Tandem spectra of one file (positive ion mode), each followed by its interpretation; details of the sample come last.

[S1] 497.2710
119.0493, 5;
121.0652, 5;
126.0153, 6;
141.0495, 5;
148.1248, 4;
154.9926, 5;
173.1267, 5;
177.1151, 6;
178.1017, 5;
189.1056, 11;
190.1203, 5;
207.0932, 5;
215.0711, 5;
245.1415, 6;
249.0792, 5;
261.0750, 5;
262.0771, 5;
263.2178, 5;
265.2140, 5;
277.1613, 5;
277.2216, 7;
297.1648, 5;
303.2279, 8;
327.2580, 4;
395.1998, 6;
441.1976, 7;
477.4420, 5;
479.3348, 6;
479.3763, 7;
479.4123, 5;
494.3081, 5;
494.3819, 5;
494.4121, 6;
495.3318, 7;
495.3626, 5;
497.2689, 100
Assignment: Ion formula C24H42NaO9+; adduct and structure open. This ion alone may not settle the call. RT 419 s.

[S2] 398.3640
96.0900, 4;
109.1007, 4 C8H13+;
116.0704, 4 C5H10NO2+;
116.1051, 27;
125.1016, 5;
125.1342, 8 C9H17+;
131.9930, 3;
134.1063, 3;
135.0785, 4;
157.1176, 4;
158.1098, 4;
159.0815, 4;
179.1044, 3;
191.1723, 4;
214.1617, 6;
247.2158, 4;
247.2446, 6;
265.2523, 19 C18H33O+;
278.1693, 4;
282.2163, 4;
282.2798, 34 C18H36NO+;
283.2763, 8;
299.2037, 4;
300.2943, 7;
301.2734, 7 C18H37O3+ (C6H11N lost);
317.2351, 4;
352.3525, 6;
362.2561, 3;
378.2832, 6;
379.3453, 6;
380.2570, 5;
380.3035, 11;
380.3512, 80 C24H46NO2+ (H2O lost);
381.3545, 23;
396.3425, 15;
398.3600, 100 C24H48NO3+ (precursor)
Assignment: Ion formula probably C24H48NO3+. RT 421 s.

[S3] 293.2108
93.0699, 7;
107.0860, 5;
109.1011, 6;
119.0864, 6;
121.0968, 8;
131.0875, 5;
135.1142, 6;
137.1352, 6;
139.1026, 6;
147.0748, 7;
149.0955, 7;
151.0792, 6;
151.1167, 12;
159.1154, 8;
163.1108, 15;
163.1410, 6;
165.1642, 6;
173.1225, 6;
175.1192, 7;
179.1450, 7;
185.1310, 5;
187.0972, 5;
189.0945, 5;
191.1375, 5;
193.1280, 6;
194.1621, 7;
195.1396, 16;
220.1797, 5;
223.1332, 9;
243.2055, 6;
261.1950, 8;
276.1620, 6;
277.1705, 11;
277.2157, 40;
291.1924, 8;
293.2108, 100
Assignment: Ion formula probably C18H29O3+. RT 409 s.

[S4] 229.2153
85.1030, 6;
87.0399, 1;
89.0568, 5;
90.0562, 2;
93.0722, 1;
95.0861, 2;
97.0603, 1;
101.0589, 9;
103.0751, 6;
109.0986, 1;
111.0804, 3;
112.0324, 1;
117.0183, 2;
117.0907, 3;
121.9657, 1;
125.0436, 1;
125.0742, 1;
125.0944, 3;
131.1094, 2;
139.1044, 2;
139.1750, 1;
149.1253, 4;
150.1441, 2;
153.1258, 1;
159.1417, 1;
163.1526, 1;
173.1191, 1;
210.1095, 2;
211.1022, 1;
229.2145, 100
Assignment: C14H29O2+; most likely C14H28O2 as [M+H]+. No structure assigned. RT 418 s.

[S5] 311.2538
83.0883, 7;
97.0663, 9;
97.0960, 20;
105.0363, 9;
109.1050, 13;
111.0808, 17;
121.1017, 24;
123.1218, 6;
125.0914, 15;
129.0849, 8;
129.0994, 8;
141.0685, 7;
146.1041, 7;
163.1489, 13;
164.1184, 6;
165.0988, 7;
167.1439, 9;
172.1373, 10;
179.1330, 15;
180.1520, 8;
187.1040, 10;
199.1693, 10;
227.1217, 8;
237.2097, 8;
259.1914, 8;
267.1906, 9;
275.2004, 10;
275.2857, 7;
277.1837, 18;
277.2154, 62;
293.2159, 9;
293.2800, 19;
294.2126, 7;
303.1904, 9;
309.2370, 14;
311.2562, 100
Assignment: Ion formula probably C19H35O3+. A better scan would help confirm this. RT 418 s.

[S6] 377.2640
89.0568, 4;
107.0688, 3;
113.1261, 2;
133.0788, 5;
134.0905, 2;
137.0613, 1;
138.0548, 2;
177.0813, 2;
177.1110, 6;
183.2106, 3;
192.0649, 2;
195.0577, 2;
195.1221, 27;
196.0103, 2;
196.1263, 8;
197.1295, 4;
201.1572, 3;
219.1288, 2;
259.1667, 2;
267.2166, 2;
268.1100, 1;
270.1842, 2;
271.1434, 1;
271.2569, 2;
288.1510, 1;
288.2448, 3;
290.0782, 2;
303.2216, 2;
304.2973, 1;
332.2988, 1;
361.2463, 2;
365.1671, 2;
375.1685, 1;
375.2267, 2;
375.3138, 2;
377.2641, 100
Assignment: Ion formula probably C21H38NaO4+. This ion alone may not settle the call. RT 413 s.

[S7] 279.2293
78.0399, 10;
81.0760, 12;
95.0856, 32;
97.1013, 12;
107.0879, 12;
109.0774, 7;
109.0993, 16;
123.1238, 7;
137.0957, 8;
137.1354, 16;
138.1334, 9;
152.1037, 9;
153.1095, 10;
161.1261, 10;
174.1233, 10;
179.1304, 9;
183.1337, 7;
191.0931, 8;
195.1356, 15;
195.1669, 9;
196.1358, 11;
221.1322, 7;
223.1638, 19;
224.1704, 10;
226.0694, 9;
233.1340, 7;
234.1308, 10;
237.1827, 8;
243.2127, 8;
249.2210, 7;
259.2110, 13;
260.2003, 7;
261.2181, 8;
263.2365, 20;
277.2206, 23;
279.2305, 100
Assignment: Ion formula C18H31O2+; adduct and structure open. A better scan would help confirm this. RT 423 s.

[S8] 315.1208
105.0347, 10 C7H5O+;
149.0170, 4;
149.0598, 100 C9H9O2+;
150.0631, 8;
151.0719, 5;
213.1035, 3;
240.2719, 3;
295.1943, 3;
295.2436, 4;
303.1771, 3;
313.2511, 5
Assignment: C18H19O5+; most likely C18H18O5 as [M+H]+. No structure assigned. A better scan would help confirm this. RT 420 s.
Structure candidates for C18H18O5 [M+H]+, most likely first: Diethylene glycol dibenzoate, O=C(OCCOCCOC(=O)c1ccccc1)c1ccccc1, p=0.27; not listed, p=0.73

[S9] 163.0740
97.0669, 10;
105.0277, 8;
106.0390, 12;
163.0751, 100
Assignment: Ion formula C10H11O2+; adduct and structure open. A better scan would help confirm this. RT 416 s.

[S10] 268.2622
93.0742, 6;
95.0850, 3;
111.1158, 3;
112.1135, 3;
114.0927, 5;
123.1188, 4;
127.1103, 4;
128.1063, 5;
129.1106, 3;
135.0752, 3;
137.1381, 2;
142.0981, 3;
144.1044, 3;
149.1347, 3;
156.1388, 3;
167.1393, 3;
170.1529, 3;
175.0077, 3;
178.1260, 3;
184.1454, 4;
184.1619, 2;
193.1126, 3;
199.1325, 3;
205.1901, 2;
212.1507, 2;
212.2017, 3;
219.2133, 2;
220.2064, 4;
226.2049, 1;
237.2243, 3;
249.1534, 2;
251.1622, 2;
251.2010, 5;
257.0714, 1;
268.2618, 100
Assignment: Ion formula probably C17H34NO+. A better scan would help confirm this. RT 408 s.

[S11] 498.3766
121.1028, 5 C9H13+;
125.0985, 7;
135.0791, 8 C9H11O+;
140.1051, 5;
152.1073, 5 C9H14NO+;
165.1625, 6 C12H21+;
170.0873, 7;
170.1205, 9;
180.1086, 6;
181.1563, 5;
189.1178, 7;
192.0713, 7;
198.0936, 11 C13H12NO+;
198.1156, 18;
216.1261, 15;
247.2407, 10 C18H31+;
259.0816, 6;
261.1112, 12 C15H17O4+;
265.2567, 13;
286.1913, 5;
292.2666, 6 C19H34NO+;
293.2754, 6;
295.2253, 7 C18H31O3+;
417.3320, 6 C27H45O3+ (CH7NO3 lost);
434.3800, 11;
462.3252, 7;
462.3615, 21 C28H48NO4+ (2 H2O lost);
463.3500, 6;
480.2985, 12;
480.3691, 100 C28H50NO5+ (H2O lost);
481.3731, 30;
482.3677, 7;
496.2418, 7;
496.3271, 6;
496.4015, 6;
496.4261, 8
Assignment: Ion formula probably C28H52NO6+. RT 412 s.

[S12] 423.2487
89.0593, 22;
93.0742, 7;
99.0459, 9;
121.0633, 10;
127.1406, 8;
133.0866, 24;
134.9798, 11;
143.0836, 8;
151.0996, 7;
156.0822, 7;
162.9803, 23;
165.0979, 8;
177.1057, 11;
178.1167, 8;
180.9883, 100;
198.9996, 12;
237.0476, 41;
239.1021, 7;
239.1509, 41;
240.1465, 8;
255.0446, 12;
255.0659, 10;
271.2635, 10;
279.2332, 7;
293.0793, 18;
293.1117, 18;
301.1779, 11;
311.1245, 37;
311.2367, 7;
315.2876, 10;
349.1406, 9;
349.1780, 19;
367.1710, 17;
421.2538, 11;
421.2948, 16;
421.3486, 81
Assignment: Small ions: 99.0459 C5H7O2+, 89.0593 C4H9O2+. Often a marker: 89.0593 (polyethylene glycol unit); isomers are possible. Formula: undetermined. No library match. RT 412 s.

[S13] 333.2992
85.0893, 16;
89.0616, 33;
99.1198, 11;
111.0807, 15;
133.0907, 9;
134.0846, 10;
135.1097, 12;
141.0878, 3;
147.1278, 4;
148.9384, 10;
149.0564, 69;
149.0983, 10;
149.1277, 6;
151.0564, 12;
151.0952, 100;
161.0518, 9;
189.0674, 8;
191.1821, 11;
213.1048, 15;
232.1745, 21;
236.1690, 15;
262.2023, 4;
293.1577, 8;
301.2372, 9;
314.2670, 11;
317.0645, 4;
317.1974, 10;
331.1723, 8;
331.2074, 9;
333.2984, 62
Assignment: Ion formula probably C19H41O4+. RT 415 s.

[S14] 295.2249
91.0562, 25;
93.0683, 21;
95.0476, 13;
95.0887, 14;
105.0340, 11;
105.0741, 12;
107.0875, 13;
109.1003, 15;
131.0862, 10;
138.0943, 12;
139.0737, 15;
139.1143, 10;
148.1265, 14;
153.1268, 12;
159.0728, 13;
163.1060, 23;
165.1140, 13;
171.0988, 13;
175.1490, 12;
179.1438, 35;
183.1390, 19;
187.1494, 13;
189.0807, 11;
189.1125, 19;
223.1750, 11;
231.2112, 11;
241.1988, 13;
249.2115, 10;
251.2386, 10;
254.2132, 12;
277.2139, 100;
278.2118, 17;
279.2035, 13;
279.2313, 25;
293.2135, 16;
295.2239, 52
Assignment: Ion formula C18H31O3+; adduct and structure open. RT 413 s.

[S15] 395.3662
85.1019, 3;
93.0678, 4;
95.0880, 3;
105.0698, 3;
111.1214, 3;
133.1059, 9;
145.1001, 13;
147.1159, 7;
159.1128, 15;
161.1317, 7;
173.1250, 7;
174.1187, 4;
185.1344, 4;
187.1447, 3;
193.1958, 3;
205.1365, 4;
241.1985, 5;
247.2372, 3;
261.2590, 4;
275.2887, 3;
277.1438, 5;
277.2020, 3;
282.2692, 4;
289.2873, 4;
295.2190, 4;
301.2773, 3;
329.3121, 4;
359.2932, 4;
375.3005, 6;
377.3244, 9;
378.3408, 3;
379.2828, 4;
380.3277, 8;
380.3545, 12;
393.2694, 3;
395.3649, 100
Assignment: Ion formula probably C29H47+. A better scan would help confirm this. RT 419 s.

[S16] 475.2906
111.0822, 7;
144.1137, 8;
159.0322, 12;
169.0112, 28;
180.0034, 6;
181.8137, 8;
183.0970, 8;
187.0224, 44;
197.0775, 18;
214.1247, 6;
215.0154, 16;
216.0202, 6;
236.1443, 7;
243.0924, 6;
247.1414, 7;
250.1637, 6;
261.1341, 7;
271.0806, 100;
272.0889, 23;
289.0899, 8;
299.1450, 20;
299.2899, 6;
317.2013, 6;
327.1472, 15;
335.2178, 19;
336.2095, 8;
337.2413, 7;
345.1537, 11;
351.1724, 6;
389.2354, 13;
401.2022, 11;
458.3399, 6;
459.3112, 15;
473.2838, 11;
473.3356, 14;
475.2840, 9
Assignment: Ion formula C24H43O9+; adduct and structure open. A better scan would help confirm this. Much of the strong signal is not assigned to this ion. RT 418 s.

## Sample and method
Source: Homo sapiens
Acquired on: maXis
Method: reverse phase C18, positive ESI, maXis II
Treatment: decomposition of donor body outdoors
Extract: 80% methanol
Clinical group: deceased
Material: skin swab
Project: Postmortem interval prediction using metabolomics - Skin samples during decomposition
